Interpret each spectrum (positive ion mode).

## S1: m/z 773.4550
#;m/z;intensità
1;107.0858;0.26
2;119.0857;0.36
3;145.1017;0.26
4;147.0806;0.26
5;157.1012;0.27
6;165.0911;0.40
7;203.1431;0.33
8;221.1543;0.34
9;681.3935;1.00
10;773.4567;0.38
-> Low-mass fragments fit 157.1012 C12H13+, 119.0857 C9H11+, 107.0858 C8H11+. Formula: undetermined. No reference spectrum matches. tR 10.4 min.

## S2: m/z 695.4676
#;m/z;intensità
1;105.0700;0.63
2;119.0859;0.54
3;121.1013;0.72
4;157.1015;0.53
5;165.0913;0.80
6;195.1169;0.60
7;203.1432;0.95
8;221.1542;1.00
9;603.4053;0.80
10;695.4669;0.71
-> Ion formula probably C46H63O5+. Confidence 0.56. tR 10.5 min.
Annotated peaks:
  105.0700 C8H9+
  119.0859 C9H11+
  121.1013 C9H13+
  157.1015 C12H13+
  165.0913 C10H13O2+
  195.1169 C15H15+
  203.1432 C14H19O+
  221.1542 C14H21O2+
  603.4053 C39H55O5+ (C7H8 lost)
  695.4669 C46H63O5+ (precursor)

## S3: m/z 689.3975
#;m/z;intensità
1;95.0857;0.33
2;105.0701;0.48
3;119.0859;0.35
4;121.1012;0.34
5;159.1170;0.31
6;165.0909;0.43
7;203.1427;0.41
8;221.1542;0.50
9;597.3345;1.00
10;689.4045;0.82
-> Low-mass fragments fit 159.1170 C12H15+, 121.1012 C9H13+, 119.0859 C9H11+, 105.0701 C8H9+, 95.0857 C7H11+. Candidate ion formulas, none certain: C42H58O6P+ (score 0.27, explains 100%); C32H57N4O12+ (score 0.12, explains 100%). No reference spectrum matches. tR 10.8 min.

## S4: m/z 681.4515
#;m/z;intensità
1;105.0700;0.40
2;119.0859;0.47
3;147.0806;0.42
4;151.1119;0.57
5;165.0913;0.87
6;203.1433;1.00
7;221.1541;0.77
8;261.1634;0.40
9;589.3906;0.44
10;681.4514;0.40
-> Candidate ion formulas, none certain: C45H61O5+ (score 0.64, explains 96%). The first would be C45H60O5 as [M+H]+. If C45H61O5+: peaks explained: 589.3906 C38H53O5+, 261.1634 C20H21+, 221.1541 C14H21O2+, 203.1433 C14H19O+, 165.0913 C10H13O2+, 151.1119 C10H15O+, 147.0806 C10H11O+, 119.0859 C9H11+, 105.0700 C8H9+. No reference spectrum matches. tR 12.6 min.

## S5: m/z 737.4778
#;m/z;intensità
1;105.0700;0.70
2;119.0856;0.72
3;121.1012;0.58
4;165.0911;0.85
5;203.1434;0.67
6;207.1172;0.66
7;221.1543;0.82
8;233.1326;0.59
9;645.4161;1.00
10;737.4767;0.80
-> Candidate ion formulas, none certain: C48H65O6+ (score 0.64, explains 100%). The first would be C48H64O6 as [M+H]+. If C48H65O6+: peaks explained: 645.4161 C41H57O6+, 233.1326 C18H17+, 221.1543 C14H21O2+, 207.1172 C16H15+, 203.1434 C14H19O+, 165.0911 C10H13O2+, 121.1012 C9H13+, 119.0856 C9H11+, 105.0700 C8H9+. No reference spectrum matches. tR 12.8 min.

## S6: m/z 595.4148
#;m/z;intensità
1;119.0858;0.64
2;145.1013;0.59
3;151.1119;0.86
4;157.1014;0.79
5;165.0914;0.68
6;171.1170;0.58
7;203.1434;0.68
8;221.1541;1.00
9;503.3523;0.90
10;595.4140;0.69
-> Candidate ion formulas, none certain: C41H55O3+ (score 0.85, explains 96%). The first would be C41H54O3 as [M+H]+. If C41H55O3+: fragments: 503.3523 C34H47O3+, 221.1541 C14H21O2+, 203.1434 C14H19O+, 171.1170 C13H15+, 165.0914 C10H13O2+, 157.1014 C12H13+, 151.1119 C10H15O+, 119.0858 C9H11+. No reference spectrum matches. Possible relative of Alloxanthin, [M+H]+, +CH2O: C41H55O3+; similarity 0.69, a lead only. tR 13.0 min.

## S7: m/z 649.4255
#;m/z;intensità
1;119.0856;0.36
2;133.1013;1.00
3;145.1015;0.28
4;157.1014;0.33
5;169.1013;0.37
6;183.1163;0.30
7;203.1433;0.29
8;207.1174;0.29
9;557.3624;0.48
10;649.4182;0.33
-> Ion formula probably C44H57O4+. Confidence 0.72. tR 13.0 min.
Annotated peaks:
  119.0856 C9H11+
  133.1013 C10H13+
  157.1014 C12H13+
  169.1013 C13H13+
  183.1163 C14H15+
  203.1433 C14H19O+
  207.1174 C16H15+
  557.3624 C37H49O4+ (C7H8 lost)
  649.4182 C44H57O4+ (precursor)

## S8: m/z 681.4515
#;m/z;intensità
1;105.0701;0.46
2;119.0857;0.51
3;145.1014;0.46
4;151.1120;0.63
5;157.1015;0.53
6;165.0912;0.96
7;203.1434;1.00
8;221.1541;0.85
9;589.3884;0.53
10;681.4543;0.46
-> Candidate ion formulas, none certain: C45H61O5+ (score 0.55, explains 92%). The first would be C45H60O5 as [M+H]+. If C45H61O5+: fragments: 589.3884 C38H53O5+, 221.1541 C14H21O2+, 203.1434 C14H19O+, 165.0912 C10H13O2+, 157.1015 C12H13+, 151.1120 C10H15O+, 119.0857 C9H11+, 105.0701 C8H9+. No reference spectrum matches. tR 13.1 min.

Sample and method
Source given for the study: environmental samples
MS platform: Q Exactive
Study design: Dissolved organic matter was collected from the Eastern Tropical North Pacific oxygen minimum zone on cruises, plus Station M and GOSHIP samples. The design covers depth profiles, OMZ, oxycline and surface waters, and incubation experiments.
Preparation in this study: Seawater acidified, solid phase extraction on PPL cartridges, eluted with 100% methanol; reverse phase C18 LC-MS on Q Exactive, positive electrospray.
Extract: solid phase extraction (PPL), methanol
Method: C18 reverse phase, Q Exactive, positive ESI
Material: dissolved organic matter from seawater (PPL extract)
Dataset: Lab ETNP 2017 and 2018
